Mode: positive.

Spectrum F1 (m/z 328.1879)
57.0705 11 C4H9+
74.0970 100 C4H12N+
75.1003 5
124.9999 10
132.1031 5 C6H14NO2+
137.0598 7 C8H9O2+
153.0312 8 C9H6NaO+
173.0964 5 C12H13O+
181.0628 8 C11H10NaO+
187.1119 5 C13H15O+
189.0902 5
220.1518 6
255.0993 8 C14H16NaO3+ (C4H11N lost)
257.0922 6
Call: Ion formula probably C18H27NNaO3+. This ion alone may not settle the call. Estimated probability 0.62. Eluted at 2.6 min.

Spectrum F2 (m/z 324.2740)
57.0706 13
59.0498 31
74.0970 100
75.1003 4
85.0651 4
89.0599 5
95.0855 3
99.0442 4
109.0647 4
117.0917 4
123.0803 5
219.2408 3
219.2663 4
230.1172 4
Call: Small ions: 89.0599 C4H9O2+, 74.0970 C4H12N+. Eluted at 2.7 min.

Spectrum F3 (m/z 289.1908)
57.0704 12 C4H9+
69.0706 20 C5H9+
74.0970 22 C4H12N+
146.0963 71 C10H12N+
162.0910 30 C10H12NO+
174.0909 65 C11H12NO+
202.1588 10 C14H20N+ (C3H5NO2 lost)
212.1428 11
229.1699 39 C15H21N2+ (C2H4O2 lost)
230.1532 100
231.1573 21
243.1378 11 C16H19O2+ (CH6N2 lost)
247.1806 26 C15H23N2O+ (C2H2O lost)
289.1909 59 C17H25N2O2+ precursor
Call: Ion formula probably C17H25N2O2+. Estimated probability 0.53. Eluted at 2.7 min.

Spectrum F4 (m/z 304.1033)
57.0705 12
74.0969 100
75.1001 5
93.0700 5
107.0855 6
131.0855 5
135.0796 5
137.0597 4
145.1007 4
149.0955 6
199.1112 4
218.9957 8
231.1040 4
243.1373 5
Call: Small ions: 93.0700 C7H9+, 74.0969 C4H12N+. Ranked ion formulas (unconfirmed): C13H22NO3S2+ (47% of fragment height); C12H18NO8+ (47% of fragment height). Eluted at 2.7 min.

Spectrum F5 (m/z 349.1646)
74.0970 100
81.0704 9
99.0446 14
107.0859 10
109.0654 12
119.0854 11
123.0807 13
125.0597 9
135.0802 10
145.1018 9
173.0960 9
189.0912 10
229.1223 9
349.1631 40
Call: Ion formula probably C19H25O6+. Eluted at 2.7 min.

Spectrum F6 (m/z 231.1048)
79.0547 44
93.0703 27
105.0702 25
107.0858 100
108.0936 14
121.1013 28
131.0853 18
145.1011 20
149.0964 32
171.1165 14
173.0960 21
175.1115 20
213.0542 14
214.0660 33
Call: Small ions: 121.1013 C9H13+, 107.0858 C8H11+, 93.0703 C7H9+, 79.0547 C6H7+. Ranked ion formulas (unconfirmed): C11H19O3S+ (67% of fragment height). Eluted at 2.8 min.

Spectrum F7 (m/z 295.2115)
57.0341 6 C3H5O+
59.0498 100 C3H7O+
74.0970 28
81.0701 6 C6H9+
95.0492 6 C6H7O+
103.0757 16 C5H11O2+
107.0854 6 C8H11+
109.0648 7 C7H9O+
119.0855 5 C9H11+
133.1010 6 C10H13+
135.0806 5 C9H11O+
145.1014 6 C11H13+
161.0954 5
203.1064 5
Call: Likely formula C14H30O6 ([M+H]+, ion C14H31O6+). Estimated probability 0.72. Eluted at 2.9 min.

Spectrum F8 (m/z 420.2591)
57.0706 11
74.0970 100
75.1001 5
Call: Small ions: 74.0970 C4H12N+. Ranked ion formulas (unconfirmed): C20H38NO8+ (58% of fragment height). Eluted at 2.9 min.

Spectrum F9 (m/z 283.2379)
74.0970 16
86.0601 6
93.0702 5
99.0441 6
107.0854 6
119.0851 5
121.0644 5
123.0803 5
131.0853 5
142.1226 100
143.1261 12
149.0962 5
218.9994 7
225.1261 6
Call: The ion at 142.1226 would be the monomer if this is a proton-bound dimer. Ranked ion formulas (unconfirmed): C16H31N2O2+ (69% of fragment height). If C16H31N2O2+: peaks explained: 149.0962 C10H13O+, 142.1226 C8H16NO+, 131.0853 C10H11+, 123.0803 C8H11O+, 121.0644 C8H9O+, 119.0851 C9H11+, 107.0854 C8H11+, 99.0441 C5H7O2+, 93.0702 C7H9+, 86.0601 C4H8NO+, 74.0970 C4H12N+. Eluted at 2.9 min.

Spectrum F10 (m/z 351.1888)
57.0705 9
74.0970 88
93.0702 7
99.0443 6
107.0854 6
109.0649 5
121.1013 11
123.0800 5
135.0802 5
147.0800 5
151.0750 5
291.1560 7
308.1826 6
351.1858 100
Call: Small ions: 121.1013 C9H13+, 109.0649 C7H9O+, 107.0854 C8H11+, 99.0443 C5H7O2+, 93.0702 C7H9+, 74.0970 C4H12N+, 57.0705 C4H9+. Eluted at 2.9 min.

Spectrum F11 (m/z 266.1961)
59.0498 86 C3H7O+
73.0654 100 C4H9O+
74.0970 34 C4H12N+
81.0702 23 C6H9+
85.0652 32 C5H9O+
87.0444 28 C4H7O2+
89.0600 37 C4H9O2+
93.0700 19 C7H9+
103.0757 66 C5H11O2+
107.0859 23 C8H11+
109.0650 21 C7H9O+
117.0913 86 C6H13O2+
125.0960 20 C8H13O+
218.2579 24
Call: Ion formula probably C12H28NO5+. Estimated probability 0.60. Eluted at 3.0 min.

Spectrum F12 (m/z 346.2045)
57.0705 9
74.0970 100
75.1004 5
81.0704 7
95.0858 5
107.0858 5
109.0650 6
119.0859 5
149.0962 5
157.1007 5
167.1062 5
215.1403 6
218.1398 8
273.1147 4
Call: Ranked ion formulas (unconfirmed): C17H32NO4S+ (73% of fragment height). If right, neutral C17H31NO4S, [M+H]+. If C17H32NO4S+: fragments: 218.1398 C10H20NO4+, 167.1062 C10H15O2+, 157.1007 C12H13+, 149.0962 C10H13O+, 119.0859 C9H11+, 109.0650 C7H9O+, 107.0858 C8H11+, 95.0858 C7H11+, 81.0704 C6H9+, 74.0970 C4H12N+, 57.0705 C4H9+. Eluted at 3.0 min.

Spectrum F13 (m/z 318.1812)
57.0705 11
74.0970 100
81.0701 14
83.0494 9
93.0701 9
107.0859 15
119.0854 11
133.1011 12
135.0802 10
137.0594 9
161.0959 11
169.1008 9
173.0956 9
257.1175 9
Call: Ranked ion formulas (unconfirmed): C17H24N3O3+ (78% of fragment height). If right, neutral C17H23N3O3, [M+H]+. If C17H24N3O3+: main product ions: 257.1175 C16H17O3+, 169.1008 C13H13+, 161.0959 C11H13O+, 137.0594 C8H9O2+, 135.0802 C9H11O+, 133.1011 C10H13+, 119.0854 C9H11+, 107.0859 C8H11+, 93.0701 C7H9+, 83.0494 C5H7O+, 81.0701 C6H9+, 74.0970 C4H12N+, 57.0705 C4H9+. Eluted at 3.0 min.

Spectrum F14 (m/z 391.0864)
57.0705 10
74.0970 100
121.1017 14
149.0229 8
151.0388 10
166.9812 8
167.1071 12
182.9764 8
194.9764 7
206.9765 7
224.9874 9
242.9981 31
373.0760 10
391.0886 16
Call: Mass differences fit H2O to 373.0760. Small ions: 167.1071 C10H15O2+, 121.1017 C9H13+, 74.0970 C4H12N+, 57.0705 C4H9+. Eluted at 3.0 min.

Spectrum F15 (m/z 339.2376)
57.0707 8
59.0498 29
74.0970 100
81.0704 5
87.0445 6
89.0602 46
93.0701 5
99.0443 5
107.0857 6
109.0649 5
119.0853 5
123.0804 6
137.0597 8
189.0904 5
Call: Small ions: 123.0804 C8H11O+, 109.0649 C7H9O+, 107.0857 C8H11+, 99.0443 C5H7O2+, 89.0602 C4H9O2+, 87.0445 C4H7O2+, 74.0970 C4H12N+. Possible markers: 89.0602 (polyethylene glycol unit). Eluted at 3.0 min.

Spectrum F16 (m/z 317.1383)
74.0969 100
105.0704 16 C8H9+
109.0656 13 C7H9O+
119.0864 14 C9H11+
131.0859 17 C10H11+
137.0595 48 C8H9O2+
147.0810 15 C10H11O+
149.0594 21 C9H9O2+
149.0968 15 C10H13O+
151.0751 35 C9H11O2+
159.0813 13 C11H11O+
175.0747 22
273.1150 13
317.1375 15 C18H21O5+ precursor
Call: Likely formula C18H20O5 ([M+H]+, ion C18H21O5+). Estimated probability 0.77. Eluted at 3.0 min.

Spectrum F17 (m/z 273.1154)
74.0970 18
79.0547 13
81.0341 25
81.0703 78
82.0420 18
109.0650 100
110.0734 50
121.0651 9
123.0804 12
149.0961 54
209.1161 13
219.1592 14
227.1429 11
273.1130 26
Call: Small ions: 149.0961 C10H13O+, 123.0804 C8H11O+, 121.0651 C8H9O+, 109.0650 C7H9O+, 81.0703 C6H9+, 81.0341 C5H5O+, 79.0547 C6H7+. Eluted at 3.1 min.

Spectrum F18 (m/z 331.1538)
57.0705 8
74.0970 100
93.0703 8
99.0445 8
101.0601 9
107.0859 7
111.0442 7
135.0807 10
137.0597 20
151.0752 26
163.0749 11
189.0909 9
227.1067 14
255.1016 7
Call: Likely formula C19H22O5 ([M+H]+, ion C19H23O5+). Some main peaks are unassigned, so the spectrum may be mixed. Eluted at 3.1 min.

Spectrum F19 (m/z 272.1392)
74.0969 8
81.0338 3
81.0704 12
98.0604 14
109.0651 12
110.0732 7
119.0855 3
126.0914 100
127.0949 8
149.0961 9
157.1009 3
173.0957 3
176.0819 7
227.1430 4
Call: Ranked ion formulas (unconfirmed): C15H18N3O2+ (87% of fragment height). If right, neutral C15H17N3O2, [M+H]+. If C15H18N3O2+: fragment formulas: 176.0819 C9H10N3O+, 149.0961 C10H13O+, 126.0914 C7H12NO+, 109.0651 C7H9O+, 98.0604 C5H8NO+, 81.0704 C6H9+, 74.0969 C4H12N+. Eluted at 3.2 min.

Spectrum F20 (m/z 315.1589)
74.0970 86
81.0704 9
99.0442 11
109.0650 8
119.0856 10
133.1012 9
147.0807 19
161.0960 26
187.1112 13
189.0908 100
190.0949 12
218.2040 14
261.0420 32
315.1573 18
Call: Ion formula probably C19H23O4+. Eluted at 3.2 min.

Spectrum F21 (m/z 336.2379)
57.0704 14 C4H9+
59.0496 9 C3H7O+
74.0970 100
81.0701 9 C6H9+
85.0651 8 C5H9O+
93.0699 9 C7H9+
107.0854 10 C8H11+
109.0648 8 C7H9O+
119.0853 8 C9H11+
123.0802 8 C8H11O+
135.0802 8 C9H11O+
149.0956 8 C10H13O+
205.0852 9
233.0798 13
Call: Ion formula probably C16H34NO6+. The call may need more than this one scan. Estimated probability 0.67. Eluted at 3.2 min.

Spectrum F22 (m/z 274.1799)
81.0703 5 C6H9+
86.0602 4 C4H8NO+
109.0648 4 C7H9O+
117.0697 3 C9H9+
119.0854 4 C9H11+
121.1008 3 C9H13+
157.1009 3 C12H13+
169.1008 3 C13H13+
171.1167 3 C13H15+
173.0711 6
215.0814 11
243.0873 7
259.1014 4
274.1798 100 C17H24NO2+ precursor
Call: Ion formula probably C17H24NO2+. Estimated probability 0.87. Eluted at 3.2 min.

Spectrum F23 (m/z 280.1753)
74.0970 100
81.0704 29 C6H9+
93.0704 18 C7H9+
95.0855 24 C7H11+
97.1016 21 C7H13+
107.0858 18 C8H11+
109.0651 16 C7H9O+
119.0856 16 C9H11+
125.0962 31 C8H13O+
189.1120 19 C9H17O4+ (C3H9NO2 lost)
217.1224 16
221.0806 33
227.1267 25
263.0914 42
Call: Ion formula probably C12H26NO6+. The call may need more than this one scan. Estimated probability 0.70. Eluted at 3.2 min.

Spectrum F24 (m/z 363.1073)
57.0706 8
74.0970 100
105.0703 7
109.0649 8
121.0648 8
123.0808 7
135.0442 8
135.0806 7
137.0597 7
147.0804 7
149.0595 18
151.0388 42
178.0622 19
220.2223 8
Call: Likely formula C18H18O8 ([M+H]+, ion C18H19O8+). Some main peaks are unassigned, so the spectrum may be mixed. Eluted at 3.3 min.

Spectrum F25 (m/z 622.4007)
59.0498 100 C3H7O+
60.0530 4
73.0653 5 C4H9O+
74.0970 12
87.0445 13 C4H7O2+
89.0602 86 C4H9O2+
90.0632 6
103.0757 73 C5H11O2+
104.0787 5
117.0911 4
131.0706 3
133.0860 34 C6H13O3+
147.1017 14 C7H15O3+
177.1110 5
Call: Tentatively COCCOCCOCCOCCOCCOCCOCCOCCOCCOCCOCCOCCOCCO (C27H56O14, [M+NH4]+). Estimated probability 0.65. Eluted at 3.3 min.
Ranked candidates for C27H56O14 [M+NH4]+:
65% COCCOCCOCCOCCOCCOCCOCCOCCOCCOCCOCCOCCOCCO
35% not listed

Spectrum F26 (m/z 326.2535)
57.0706 10 C4H9+
59.0498 58 C3H7O+
74.0970 100
81.0703 10 C6H9+
93.0701 10 C7H9+
95.0499 7 C6H7O+
97.0651 8 C6H9O+
107.0859 8 C8H11+
109.0651 7 C7H9O+
117.0913 12 C6H13O2+
123.0805 8 C8H11O+
187.1125 7
241.0855 18
267.1026 7
Call: Ion formula probably C15H36NO6+. This ion alone may not settle the call. Estimated probability 0.86. Eluted at 3.3 min.

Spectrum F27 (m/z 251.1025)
59.0498 66 C3H7O+
81.0704 27 C6H9+
83.0859 22 C6H11+
93.0701 22 C7H9+
95.0860 22 C7H11+
107.0859 26 C8H11+
112.1124 89
122.9840 22
133.1011 21 C10H13+
175.1114 23
194.1900 56
221.0555 98 C10H9N2O4+ (C2H6 lost)
236.0786 49
251.1028 100 C12H15N2O4+ precursor
Call: Ion formula probably C12H15N2O4+. Estimated probability 0.69. Eluted at 3.3 min.

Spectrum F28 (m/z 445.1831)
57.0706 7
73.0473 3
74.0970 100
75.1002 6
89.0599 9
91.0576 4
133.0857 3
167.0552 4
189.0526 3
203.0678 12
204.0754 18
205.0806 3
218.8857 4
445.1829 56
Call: Small ions: 89.0599 C4H9O2+, 74.0970 C4H12N+. Eluted at 3.4 min.

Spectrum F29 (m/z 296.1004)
74.0970 31
86.0969 8
93.0700 11 C7H9+
95.0857 11 C7H11+
99.0444 8 C5H7O2+
107.0856 13 C8H11+
119.0856 11 C9H11+
137.0959 8 C9H13O+
145.1011 9 C11H13+
148.9997 8
159.1164 8 C12H15+
173.0958 8 C12H13O+
195.0054 9
296.1000 100 C14H15N3NaO3+ precursor
Call: Ion formula probably C14H15N3NaO3+. This ion alone may not settle the call. Estimated probability 0.72. Eluted at 3.4 min.

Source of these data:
Source given for the study: environmental samples
Mass spectrometer: Q Exactive HF
Preparation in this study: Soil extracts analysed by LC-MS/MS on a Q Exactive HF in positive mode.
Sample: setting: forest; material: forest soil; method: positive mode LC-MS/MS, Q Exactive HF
Title: Tuebingen Forest Soil Meta-Metabolome
Repository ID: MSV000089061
